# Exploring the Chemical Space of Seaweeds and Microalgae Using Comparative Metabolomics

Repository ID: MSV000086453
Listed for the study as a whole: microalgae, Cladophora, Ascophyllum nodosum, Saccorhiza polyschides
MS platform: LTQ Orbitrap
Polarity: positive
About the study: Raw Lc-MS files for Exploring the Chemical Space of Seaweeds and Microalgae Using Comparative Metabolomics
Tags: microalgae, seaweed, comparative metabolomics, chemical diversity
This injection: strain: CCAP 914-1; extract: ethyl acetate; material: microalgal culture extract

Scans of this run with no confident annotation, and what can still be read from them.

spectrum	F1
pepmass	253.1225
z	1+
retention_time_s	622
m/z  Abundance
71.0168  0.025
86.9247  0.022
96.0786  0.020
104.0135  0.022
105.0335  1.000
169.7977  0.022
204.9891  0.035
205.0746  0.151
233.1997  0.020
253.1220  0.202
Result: Best ion formula, uncertain: C17H17O2+. This scan alone may not settle the call. Confidence 0.81.
Peaks: 253.1220: C17H17O2+ precursor; 105.0335: C7H5O+

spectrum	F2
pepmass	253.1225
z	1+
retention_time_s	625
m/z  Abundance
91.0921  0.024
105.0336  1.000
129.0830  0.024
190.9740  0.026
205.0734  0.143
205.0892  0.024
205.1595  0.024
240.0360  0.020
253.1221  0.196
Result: Best ion formula, uncertain: C17H17O2+. This scan alone may not settle the call. Confidence 0.81.
Peaks: 253.1221: C17H17O2+ precursor; 105.0336: C7H5O+

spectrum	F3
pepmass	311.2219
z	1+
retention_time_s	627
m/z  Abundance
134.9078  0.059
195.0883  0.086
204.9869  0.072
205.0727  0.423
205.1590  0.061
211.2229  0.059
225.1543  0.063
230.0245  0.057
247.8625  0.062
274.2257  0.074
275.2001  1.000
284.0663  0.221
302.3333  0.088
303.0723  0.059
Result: Best ion formula, uncertain: C18H31O4+. Confidence 0.61.
Peaks: 275.2001: C18H27O2+ (loss of 2 H2O); 205.1590: C14H21O+

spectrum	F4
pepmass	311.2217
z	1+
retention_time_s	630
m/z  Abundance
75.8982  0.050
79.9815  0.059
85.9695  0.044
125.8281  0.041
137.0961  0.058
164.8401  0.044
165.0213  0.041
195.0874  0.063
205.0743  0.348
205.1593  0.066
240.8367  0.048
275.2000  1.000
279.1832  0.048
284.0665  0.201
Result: Best ion formula, uncertain: C18H31O4+. Confidence 0.63.
Peaks: 275.2000: C18H27O2+ (loss of 2 H2O); 205.1593: C14H21O+; 137.0961: C9H13O+

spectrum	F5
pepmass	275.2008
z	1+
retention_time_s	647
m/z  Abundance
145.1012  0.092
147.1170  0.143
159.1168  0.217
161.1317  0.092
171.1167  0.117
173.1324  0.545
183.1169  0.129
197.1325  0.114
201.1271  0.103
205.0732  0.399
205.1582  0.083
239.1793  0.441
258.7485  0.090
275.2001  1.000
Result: Neutral losses: 2 H2O to 239.1793. Small ions: 173.1324 C13H17+, 171.1167 C13H15+, 159.1168 C12H15+, 147.1170 C11H15+, 145.1012 C11H13+.

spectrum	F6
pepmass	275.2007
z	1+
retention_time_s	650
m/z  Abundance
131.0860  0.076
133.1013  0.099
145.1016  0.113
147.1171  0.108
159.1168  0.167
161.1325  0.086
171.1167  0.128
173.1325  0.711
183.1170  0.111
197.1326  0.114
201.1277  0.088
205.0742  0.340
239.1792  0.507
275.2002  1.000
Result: Best ion formula, uncertain: C18H27O2+. This spectrum alone may not be enough to confirm it. Confidence 0.69.
Peaks: 275.2002: C18H27O2+ precursor; 239.1792: C18H23+ (loss of 2 H2O); 201.1277: C14H17O+ (loss of C4H10O); 197.1326: C15H17+ (loss of C3H10O2); 173.1325: C13H17+; 171.1167: C13H15+; 161.1325: C12H17+; 159.1168: C12H15+; 147.1171: C11H15+; 145.1016: C11H13+; 133.1013: C10H13+; 131.0860: C10H11+

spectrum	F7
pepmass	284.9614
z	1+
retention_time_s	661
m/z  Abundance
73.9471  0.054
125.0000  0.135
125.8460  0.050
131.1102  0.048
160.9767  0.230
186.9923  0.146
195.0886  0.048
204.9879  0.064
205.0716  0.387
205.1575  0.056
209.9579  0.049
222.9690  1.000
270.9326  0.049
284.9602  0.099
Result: Ion formula C6H13Cl3O4P+; adduct and structure open. This scan alone may not settle the call.

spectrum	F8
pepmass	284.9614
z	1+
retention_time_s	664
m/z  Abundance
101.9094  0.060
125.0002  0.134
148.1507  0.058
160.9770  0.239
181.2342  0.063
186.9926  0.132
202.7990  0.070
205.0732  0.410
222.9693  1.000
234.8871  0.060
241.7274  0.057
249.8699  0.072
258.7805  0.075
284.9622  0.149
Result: Ion formula C6H13Cl3O4P+; adduct and structure open. This scan alone may not settle the call.
